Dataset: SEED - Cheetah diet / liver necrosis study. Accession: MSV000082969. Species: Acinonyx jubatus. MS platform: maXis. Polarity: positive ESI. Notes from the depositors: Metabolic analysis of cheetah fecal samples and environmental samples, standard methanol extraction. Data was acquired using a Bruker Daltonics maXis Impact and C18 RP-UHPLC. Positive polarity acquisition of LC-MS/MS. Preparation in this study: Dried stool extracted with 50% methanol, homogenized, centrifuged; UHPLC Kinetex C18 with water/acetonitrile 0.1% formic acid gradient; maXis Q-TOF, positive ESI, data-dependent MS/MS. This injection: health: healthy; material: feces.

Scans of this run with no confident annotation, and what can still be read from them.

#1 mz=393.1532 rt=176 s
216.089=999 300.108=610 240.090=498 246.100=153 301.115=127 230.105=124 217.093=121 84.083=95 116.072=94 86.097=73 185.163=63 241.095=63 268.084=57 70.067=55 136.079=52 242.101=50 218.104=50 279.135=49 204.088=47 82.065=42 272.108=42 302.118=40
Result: Tentatively COC(=O)NC(C(=O)OC)C(O)Cc1c(C)nc2n(C)c3nc[nH]c3c(=O)n12 (C16H20N6O6, [M+H]+). (p = 0.64).
Ranked candidates for C16H20N6O6 [M+H]+: 0.64 COC(=O)NC(C(=O)OC)C(O)Cc1c(C)nc2n(C)c3nc[nH]c3c(=O)n12; 0.03 COC(=O)NC(CC(O)c1c(C)nc2n(C)c3nc[nH]c3c(=O)n12)C(=O)OC (in silico); 0.33 not listed
Peak assignments: 82.065 C5H8N+; 86.097 C5H12N+; 116.072 C5H10NO2+; 216.089 C10H10N5O+; 218.104 C10H12N5O+; 230.105 C11H12N5O+; 240.090 C14H12N2O2+•; 246.100 C11H12N5O2+; 268.084 C13H10N5O2+; 300.108 C11H16N4O6+•; 301.115 C11H17N4O6+

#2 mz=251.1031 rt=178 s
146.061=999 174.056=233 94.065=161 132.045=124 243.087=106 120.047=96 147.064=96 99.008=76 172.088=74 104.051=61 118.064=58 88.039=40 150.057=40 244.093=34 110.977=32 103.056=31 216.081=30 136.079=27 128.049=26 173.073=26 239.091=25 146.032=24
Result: Ion C12H15N2O4+, likely [M+H]+ of C12H14N2O4; structure open. A better scan would help confirm this. (p = 0.91).
Ranked candidates for C12H14N2O4 [M+H]+: 0.16 2-acetamido-4-(2-aminophenyl)-4-oxobutanoic acid, CC(=O)NC(CC(=O)c1ccccc1N)C(=O)O; 0.03 4-(2-acetamidophenyl)-2-amino-4-oxobutanoic acid, CC(=O)Nc1ccccc1C(=O)CC(N)C(=O)O; 0.81 not listed
Peak assignments: 88.039 C3H6NO2+; 94.065 C6H8N+; 99.008 C4H3O3+; 132.045 C8H6NO+; 146.061 C9H8NO+; 174.056 C10H8NO2+

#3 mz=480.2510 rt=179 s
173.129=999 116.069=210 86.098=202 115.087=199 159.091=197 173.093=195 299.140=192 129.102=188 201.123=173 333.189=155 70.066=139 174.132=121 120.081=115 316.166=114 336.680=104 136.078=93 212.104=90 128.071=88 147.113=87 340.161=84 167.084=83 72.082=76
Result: Fragments with one fitting formula: 147.113 C6H15N2O2+, 129.102 C6H13N2O+, 128.071 C6H10NO2+, 120.081 C8H10N+, 115.087 C5H11N2O+, 72.082 C4H10N+, 70.066 C4H8N+.

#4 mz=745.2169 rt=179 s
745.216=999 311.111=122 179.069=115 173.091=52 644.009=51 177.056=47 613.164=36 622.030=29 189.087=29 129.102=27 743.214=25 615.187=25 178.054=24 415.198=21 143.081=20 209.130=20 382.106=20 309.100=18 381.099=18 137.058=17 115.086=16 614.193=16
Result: Fragments with one fitting formula: 143.081 C6H11N2O2+, 129.102 C6H13N2O+.

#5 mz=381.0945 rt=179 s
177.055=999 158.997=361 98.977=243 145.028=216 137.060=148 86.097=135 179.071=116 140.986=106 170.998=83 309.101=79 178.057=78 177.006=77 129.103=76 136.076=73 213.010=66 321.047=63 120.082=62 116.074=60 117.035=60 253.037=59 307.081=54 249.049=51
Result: Fragments with one fitting formula: 129.103 C6H13N2O+, 86.097 C5H12N+.

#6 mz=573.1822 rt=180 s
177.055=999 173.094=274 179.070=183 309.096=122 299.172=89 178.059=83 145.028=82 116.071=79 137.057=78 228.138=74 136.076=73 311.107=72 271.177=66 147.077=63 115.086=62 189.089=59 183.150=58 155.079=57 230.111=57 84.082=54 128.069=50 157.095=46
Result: Best ion formula, uncertain: C25H33O15+. A better scan would help confirm this. (p = 0.76).
Peak assignments: 145.028 C9H5O2+; 177.055 C10H9O3+; 179.070 C10H11O3+; 309.096 C15H17O7+; 311.107 C22H15O2+

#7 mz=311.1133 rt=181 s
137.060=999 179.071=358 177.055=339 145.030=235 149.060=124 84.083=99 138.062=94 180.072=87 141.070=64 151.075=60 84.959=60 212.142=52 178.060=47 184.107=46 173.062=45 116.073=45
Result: Losses from the precursor: C5H8O4 to 179.071, C6H10O5 to 149.060. Fragments with one fitting formula: 141.070 C11H9+.

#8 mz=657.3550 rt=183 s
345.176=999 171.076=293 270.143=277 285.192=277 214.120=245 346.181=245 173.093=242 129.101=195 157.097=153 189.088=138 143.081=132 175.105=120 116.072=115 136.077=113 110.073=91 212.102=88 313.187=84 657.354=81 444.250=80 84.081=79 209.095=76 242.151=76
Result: Fragments with one fitting formula: 171.076 C7H11N2O3+, 143.081 C6H11N2O2+, 84.081 C5H10N+.

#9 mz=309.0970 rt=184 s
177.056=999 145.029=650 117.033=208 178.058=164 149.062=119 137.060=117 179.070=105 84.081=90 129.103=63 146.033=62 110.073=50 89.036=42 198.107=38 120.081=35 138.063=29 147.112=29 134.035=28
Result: Losses from the precursor: C5H8O4 to 177.056. Fragments with one fitting formula: 129.103 C6H13N2O+, 84.081 C5H10N+.

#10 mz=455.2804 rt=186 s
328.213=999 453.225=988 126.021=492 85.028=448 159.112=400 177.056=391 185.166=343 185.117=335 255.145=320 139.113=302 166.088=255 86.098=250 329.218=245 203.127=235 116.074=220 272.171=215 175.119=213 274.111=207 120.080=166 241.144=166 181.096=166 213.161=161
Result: Fragments with one fitting formula: 139.113 C9H15O+, 85.028 C4H5O2+.

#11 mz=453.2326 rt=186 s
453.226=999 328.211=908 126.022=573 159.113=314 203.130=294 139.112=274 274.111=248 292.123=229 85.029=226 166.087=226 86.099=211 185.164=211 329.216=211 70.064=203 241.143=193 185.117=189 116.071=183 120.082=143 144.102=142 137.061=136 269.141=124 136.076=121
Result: Fragments with one fitting formula: 166.087 C9H12NO2+, 159.113 C7H15N2O2+, 144.102 C7H14NO2+, 139.112 C9H15O+, 137.061 C8H9O2+, 136.076 C8H10NO+, 116.071 C5H10NO2+, 85.029 C4H5O2+.

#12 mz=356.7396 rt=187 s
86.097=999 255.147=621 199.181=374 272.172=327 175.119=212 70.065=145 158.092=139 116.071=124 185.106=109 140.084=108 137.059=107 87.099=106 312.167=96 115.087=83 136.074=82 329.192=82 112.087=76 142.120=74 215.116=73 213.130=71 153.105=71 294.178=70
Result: Fragments with one fitting formula: 116.071 C5H10NO2+, 115.087 C5H11N2O+, 112.087 C5H10N3+, 86.097 C5H12N+, 70.065 C4H8N+.

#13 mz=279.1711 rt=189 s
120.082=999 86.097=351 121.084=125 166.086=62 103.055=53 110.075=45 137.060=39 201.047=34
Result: Tentatively H-Phe-Leu-OH, CC(C)CC(NC(=O)C(N)Cc1ccccc1)C(=O)O or a related isomer (C15H22N2O3, [M+H]+). (p = 0.55).
Peak assignments: 86.097 C5H12N+; 103.055 C8H7+; 120.082 C8H10N+; 166.086 C9H12NO2+

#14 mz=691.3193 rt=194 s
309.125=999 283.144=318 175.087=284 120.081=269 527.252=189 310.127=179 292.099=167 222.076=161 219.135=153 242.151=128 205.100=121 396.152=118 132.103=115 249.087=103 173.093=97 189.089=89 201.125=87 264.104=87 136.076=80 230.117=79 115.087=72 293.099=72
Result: Best ion formula, uncertain: C33H47N4O12+. A better scan would help confirm this. (p = 0.69).
Peak assignments: 115.087 C5H11N2O+; 120.081 C8H10N+; 132.103 C6H14NO2+; 136.076 C8H10NO+; 173.093 C7H13N2O3+; 175.087 C10H11N2O+; 201.125 C9H17N2O3+; 219.135 C9H19N2O4+; 222.076 C11H12NO4+; 242.151 C11H20N3O3+; 249.087 C12H13N2O4+; 283.144 C17H19N2O2+; 292.099 C6H18N3O10+; 293.099 C10H17N2O8+; 309.125 C18H17N2O3+; 396.152 C15H26NO11+

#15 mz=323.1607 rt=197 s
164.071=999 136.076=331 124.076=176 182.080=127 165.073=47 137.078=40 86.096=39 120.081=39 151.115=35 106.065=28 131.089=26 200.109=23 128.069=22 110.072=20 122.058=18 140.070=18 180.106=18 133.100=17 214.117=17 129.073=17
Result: Best ion formula, uncertain: C16H23N2O5+. (p = 0.51).
Peak assignments: 124.076 C7H10NO+; 136.076 C8H10NO+; 164.071 C9H10NO2+
